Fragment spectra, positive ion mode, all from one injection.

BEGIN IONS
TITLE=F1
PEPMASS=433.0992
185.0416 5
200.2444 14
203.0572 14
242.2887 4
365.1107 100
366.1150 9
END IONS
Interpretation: Tentative formulas, best first: C14H23N2NaO10P+ 0.09. Observed at 11.4 min.

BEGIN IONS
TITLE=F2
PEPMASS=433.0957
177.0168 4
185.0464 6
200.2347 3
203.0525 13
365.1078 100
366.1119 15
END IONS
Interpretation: Tentative formulas, best first: C22H17N4O4S+ 0.08. Observed at 12.4 min.

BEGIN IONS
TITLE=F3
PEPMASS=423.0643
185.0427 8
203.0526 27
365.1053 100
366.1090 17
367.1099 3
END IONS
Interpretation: Tentative formulas, best first: C14H21ClNaO11+ 0.09. Observed at 13.1 min.

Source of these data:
Source given for the study: food metagenome
Mass spectrometer: maXis
Run details: extract: ethanol; method: C18 RP-UHPLC, positive mode, maXis Impact
Project: GFOP - Food - Plate8 normalLQ
Accession: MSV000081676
